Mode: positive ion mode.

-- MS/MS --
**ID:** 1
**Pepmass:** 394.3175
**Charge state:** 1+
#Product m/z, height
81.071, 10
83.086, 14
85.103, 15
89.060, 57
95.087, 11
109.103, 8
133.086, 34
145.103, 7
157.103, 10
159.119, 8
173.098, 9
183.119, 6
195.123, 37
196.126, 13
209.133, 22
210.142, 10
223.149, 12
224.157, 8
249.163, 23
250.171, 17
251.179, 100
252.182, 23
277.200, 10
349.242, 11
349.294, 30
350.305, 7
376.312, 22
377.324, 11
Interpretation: Ion formula probably C20H44NO6+. This scan alone may not settle the call. It comes off at 6.5 min.

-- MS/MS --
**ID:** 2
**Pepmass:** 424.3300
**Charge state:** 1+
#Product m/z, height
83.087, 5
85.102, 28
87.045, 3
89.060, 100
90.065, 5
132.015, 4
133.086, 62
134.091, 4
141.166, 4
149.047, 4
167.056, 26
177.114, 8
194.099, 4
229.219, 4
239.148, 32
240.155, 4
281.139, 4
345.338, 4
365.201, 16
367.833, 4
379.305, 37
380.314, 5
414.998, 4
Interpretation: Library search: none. Formula: undetermined. Small ions: 89.060 C4H9O2+, 85.102 C6H13+. Often a marker: 89.060 (polyethylene glycol unit); isomers are possible. It comes off at 6.7 min.

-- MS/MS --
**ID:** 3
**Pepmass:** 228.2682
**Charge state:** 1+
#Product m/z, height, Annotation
81.071, 1, 
95.086, 1, 
106.042, 1, 
109.103, 1, 
116.144, 22, C7H18N+ (C8H16 lost)
116.952, 1, 
117.148, 2, 
117.961, 1, 
118.969, 1, 
119.975, 2, 
134.964, 1, 
144.176, 1, 
145.956, 1, 
147.068, 1, 
148.089, 1, 
163.965, 3, 
175.150, 1, 
186.224, 1, 
187.100, 1, 
188.094, 1, 
189.116, 1, 
211.126, 7, 
212.131, 1, 
228.268, 100, C15H34N+ precursor
Interpretation: Ion formula probably C15H34N+. This scan alone may not settle the call. (p = 0.79). It comes off at 6.6 min.

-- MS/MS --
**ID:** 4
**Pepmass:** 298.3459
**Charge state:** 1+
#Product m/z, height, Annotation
81.071, 1, 
83.087, 1, 
87.045, 2, 
89.061, 5, 
95.086, 1, 
100.077, 1, 
102.129, 2, 
133.088, 3, 
145.103, 1, 
177.114, 1, 
186.222, 19, C12H28N+ (C8H16 lost)
187.225, 3, 
253.198, 2, 
283.180, 3, 
298.346, 100, C20H44N+ precursor
Interpretation: Ion formula probably C20H44N+. Likely class: Organonitrogen compounds. (p = 0.66). It comes off at 6.6 min.

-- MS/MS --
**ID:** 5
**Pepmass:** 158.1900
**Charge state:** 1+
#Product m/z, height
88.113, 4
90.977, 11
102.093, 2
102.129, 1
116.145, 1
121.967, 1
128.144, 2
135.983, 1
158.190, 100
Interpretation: Ion formula C10H24N+; adduct and structure open. This scan alone may not settle the call. It comes off at 6.8 min.

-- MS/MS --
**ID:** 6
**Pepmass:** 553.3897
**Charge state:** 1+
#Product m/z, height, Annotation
89.060, 1, 
95.085, 2, 
263.198, 5, C15H28NaO2+
299.061, 1, 
313.180, 100, C15H30NaO3S+
314.183, 20, 
315.178, 4, 
355.069, 1, 
553.389, 56, C30H58NaO5S+ precursor
Interpretation: Likely formula C30H58O5S ([M+Na]+, ion C30H58NaO5S+). (p = 0.71). It comes off at 6.5 min.
Possible structures for C30H58O5S [M+Na]+ (probability): Didodecyl 3,3'-sulphinylbispropionate, CCCCCCCCCCCCOC(=O)CC[S+]([O-])CCC(=O)OCCCCCCCCCCCC 0.37; something else 0.63

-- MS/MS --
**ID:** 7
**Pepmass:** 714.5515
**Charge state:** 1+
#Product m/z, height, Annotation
79.056, 3, 
81.070, 6, C6H9+
83.086, 4, 
93.071, 5, 
94.066, 5, C6H8N+
95.086, 9, C7H11+
97.103, 3, 
105.071, 3, 
107.086, 5, C8H11+
109.102, 6, C8H13+
119.086, 5, C9H11+
121.101, 7, C9H13+
123.118, 3, 
133.103, 4, 
135.118, 6, 
147.119, 3, 
245.230, 3, 
250.253, 7, C17H32N+
262.214, 3, 
262.253, 100, C18H32N+
263.256, 21, 
272.259, 4, C16H34NO2+
280.268, 6, 
516.477, 16, C34H62NO2+ (C6H14O7 lost)
517.484, 6, C31H65O5+ (C9H11NO4 lost)
518.490, 4, 
534.488, 9, C34H64NO3+ (C6H12O6 lost)
535.492, 4, 
Interpretation: A weak lead: HexCer 34:2;O3, C40H75NO9, [M+H]+. (p = 0.64). It comes off at 6.3 min.

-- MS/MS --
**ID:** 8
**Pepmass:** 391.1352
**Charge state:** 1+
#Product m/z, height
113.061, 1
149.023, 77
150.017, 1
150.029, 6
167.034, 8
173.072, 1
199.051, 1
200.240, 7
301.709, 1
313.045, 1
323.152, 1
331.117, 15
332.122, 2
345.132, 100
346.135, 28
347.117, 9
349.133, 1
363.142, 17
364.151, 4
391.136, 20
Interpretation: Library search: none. Formula: undetermined. Mass differences fit CO to 363.142, CH2O2 to 345.132. It comes off at 6.7 min.

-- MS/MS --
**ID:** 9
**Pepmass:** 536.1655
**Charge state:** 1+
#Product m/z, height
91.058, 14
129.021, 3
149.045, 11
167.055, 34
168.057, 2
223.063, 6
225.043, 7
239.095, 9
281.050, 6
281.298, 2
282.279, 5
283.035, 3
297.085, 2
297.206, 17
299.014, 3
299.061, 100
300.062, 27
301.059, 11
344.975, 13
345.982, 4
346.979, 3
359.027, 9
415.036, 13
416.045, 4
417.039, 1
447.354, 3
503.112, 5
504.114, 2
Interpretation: Likely siloxane background ion. (p = 0.95). It comes off at 6.5 min.

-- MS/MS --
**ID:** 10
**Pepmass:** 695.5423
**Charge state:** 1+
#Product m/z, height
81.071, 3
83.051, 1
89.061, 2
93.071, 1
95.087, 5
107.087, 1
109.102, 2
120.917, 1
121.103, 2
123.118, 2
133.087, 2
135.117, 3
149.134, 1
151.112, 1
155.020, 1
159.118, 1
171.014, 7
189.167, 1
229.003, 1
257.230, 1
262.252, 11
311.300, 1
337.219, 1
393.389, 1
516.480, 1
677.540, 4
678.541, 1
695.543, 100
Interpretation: Likely inorganic or metal-containing ion. This scan alone may not settle the call. (p = 0.76). It comes off at 6.4 min.

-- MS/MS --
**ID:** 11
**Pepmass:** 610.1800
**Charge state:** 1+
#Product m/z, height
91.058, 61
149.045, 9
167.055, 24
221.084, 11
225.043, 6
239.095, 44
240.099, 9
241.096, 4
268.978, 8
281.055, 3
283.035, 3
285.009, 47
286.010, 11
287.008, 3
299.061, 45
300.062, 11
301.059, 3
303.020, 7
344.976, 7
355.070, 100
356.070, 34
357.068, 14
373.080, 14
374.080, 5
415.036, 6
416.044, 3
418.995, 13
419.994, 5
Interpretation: Likely siloxane background ion. (p = 0.95). It comes off at 6.7 min.

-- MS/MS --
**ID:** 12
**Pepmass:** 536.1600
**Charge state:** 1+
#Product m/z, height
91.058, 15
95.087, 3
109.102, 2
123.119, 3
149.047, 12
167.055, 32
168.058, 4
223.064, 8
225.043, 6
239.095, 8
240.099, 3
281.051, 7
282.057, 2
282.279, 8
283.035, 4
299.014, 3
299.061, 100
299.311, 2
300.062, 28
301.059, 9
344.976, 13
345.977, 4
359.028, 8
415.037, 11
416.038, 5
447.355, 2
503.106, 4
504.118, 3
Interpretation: Likely siloxane background ion. (p = 0.95). It comes off at 6.3 min.

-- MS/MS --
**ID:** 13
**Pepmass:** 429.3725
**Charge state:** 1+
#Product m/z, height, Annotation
81.070, 11, C6H9+
83.086, 3, C6H11+
85.102, 2, C6H13+
93.070, 3, C7H9+
95.086, 10, C7H11+
97.102, 3, C7H13+
107.086, 4, C8H11+
109.101, 6, C8H13+
121.101, 3, C9H13+
123.117, 3, C9H15+
133.101, 3, C10H13+
135.117, 3, C10H15+
145.101, 3, C11H13+
147.117, 3, C11H15+
149.132, 2, C11H17+
155.019, 3, 
157.101, 3, C12H13+
159.117, 5, C12H15+
163.111, 2, C11H15O+
171.014, 17, 
173.132, 2, C13H17+
175.112, 7, C12H15O+
253.195, 3, 
393.351, 5, C29H45+ (2 H2O lost)
407.300, 4, 
411.362, 10, C29H47O+ (H2O lost)
412.365, 4, 
429.372, 100, C29H49O2+ precursor
Interpretation: Likely formula C29H48O2 ([M+H]+, ion C29H49O2+). Likely class: Steroids and steroid derivatives. (p = 0.81). It comes off at 6.3 min.
Possible structures for C29H48O2 [M+H]+ (probability): 6alpha-hydroxystigmast-4-en-3-one, CCC(CCC(C)C1CCC2C3CC(O)C4=CC(=O)CCC4(C)C3CCC12C)C(C)C 0.35; CCC(CCC(C)C1CCC2C3C(=O)C=C4CC(O)CCC4(C)C3CCC12C)C(C)C 0.15; something else 0.50

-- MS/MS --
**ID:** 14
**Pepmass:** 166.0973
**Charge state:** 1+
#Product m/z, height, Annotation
83.061, 7, C4H7N2+ (C4H5NO lost)
84.045, 4, 
84.960, 3, 
107.061, 1, 
122.071, 1, 
124.087, 100, C6H10N3+ (C2H2O lost)
125.071, 9, C6H9N2O+ (C2H3N lost)
125.082, 30, 
125.091, 7, 
126.077, 1, 
148.087, 5, C8H10N3+ (H2O lost)
150.066, 3, 
166.097, 36, C8H12N3O+ precursor
Interpretation: Likely formula C8H11N3O ([M+H]+, ion C8H12N3O+). (p = 0.89). It comes off at 6.6 min.
Possible structures for C8H11N3O [M+H]+ (probability): N-(2,5-dimethylpyrimidin-4-yl)acetamide, CC(=O)Nc1nc(C)ncc1C (in silico) 0.09; CC(=O)Nc1cnc(C)nc1C (in silico) 0.04; CC(=O)Nc1nc(C)cnc1C (in silico) 0.04; something else 0.83

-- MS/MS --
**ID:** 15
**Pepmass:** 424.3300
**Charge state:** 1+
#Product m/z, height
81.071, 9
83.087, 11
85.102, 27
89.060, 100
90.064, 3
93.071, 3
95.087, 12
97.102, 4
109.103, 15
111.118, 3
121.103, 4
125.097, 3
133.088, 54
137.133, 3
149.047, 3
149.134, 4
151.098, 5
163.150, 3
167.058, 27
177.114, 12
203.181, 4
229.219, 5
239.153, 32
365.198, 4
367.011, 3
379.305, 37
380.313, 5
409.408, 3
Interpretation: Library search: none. Formula: undetermined. Small ions: 89.060 C4H9O2+, 85.102 C6H13+. Often a marker: 89.060 (polyethylene glycol unit); isomers are possible. It comes off at 6.4 min.

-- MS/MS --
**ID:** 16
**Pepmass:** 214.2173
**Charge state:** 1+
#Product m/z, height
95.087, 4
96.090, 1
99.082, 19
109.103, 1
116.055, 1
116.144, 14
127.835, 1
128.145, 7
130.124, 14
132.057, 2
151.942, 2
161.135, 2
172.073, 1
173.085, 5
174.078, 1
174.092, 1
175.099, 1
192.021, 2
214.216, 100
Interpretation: Ion formula C13H28NO+; adduct and structure open. This scan alone may not settle the call. It comes off at 6.6 min.

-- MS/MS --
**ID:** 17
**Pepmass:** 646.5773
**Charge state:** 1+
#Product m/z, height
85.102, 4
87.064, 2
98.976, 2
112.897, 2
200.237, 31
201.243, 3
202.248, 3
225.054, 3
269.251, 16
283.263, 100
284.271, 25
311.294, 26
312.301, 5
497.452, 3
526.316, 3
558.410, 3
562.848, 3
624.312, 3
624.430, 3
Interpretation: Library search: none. Ranked ion formulas (unconfirmed): C41H76NO4+ 0.70. If C41H76NO4+: main product ions: 311.294 C20H39O2+, 283.263 C18H35O2+, 200.237 C13H30N+. It comes off at 6.8 min.

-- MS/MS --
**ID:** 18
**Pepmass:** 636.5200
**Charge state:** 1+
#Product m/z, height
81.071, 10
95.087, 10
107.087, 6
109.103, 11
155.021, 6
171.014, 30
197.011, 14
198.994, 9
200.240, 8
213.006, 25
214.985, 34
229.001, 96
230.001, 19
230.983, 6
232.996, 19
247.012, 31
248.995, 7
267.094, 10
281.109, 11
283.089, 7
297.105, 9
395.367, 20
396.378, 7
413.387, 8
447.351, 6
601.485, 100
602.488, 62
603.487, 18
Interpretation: Ion formula probably C38H70NO6+. It comes off at 6.4 min.

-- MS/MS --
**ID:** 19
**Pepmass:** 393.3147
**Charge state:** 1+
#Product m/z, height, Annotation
81.070, 3, 
83.086, 7, C6H11+
89.060, 4, 
95.086, 3, 
97.065, 2, 
109.101, 5, C8H13+
121.101, 2, 
123.117, 2, 
125.133, 2, 
171.117, 2, 
173.096, 2, 
183.117, 2, 
195.123, 2, 
197.132, 2, 
199.112, 3, C14H15O+ (C14H26 lost)
211.148, 3, 
215.143, 3, 
224.156, 2, 
227.143, 2, 
241.158, 2, 
251.179, 2, 
253.158, 7, C18H21O+ (C10H20 lost)
267.174, 6, C19H23O+ (C9H18 lost)
268.182, 70, C19H24O+•
269.186, 20, 
270.191, 2, 
349.294, 2, 
393.315, 100, C28H41O+ precursor
Interpretation: Tentatively Ergosta-4,6,8(14),22-tetraen-3-one, CC(C)C(C)C=CC(C)C1CCC2=C3C=CC4=CC(=O)CCC4(C)C3CCC21C (C28H40O, [M+H]+). (p = 0.53). It comes off at 6.6 min.
Possible structures for C28H40O [M+H]+ (probability): Ergosta-4,6,8(14),22-tetraen-3-one, CC(C)C(C)C=CC(C)C1CCC2=C3C=CC4=CC(=O)CCC4(C)C3CCC21C 0.53; something else 0.47

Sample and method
Species named by the depositors: Homo sapiens
Instrument: Q Exactive
Preparation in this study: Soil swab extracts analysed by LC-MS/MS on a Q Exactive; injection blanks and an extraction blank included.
Run details: setting: pine forest; treatment: corpse decomposition; time: 2 days since placement; material: soil beneath corpse left hip; health: pre rupture
Study: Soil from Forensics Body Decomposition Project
Tags: Corpse, Swab, Decomposition
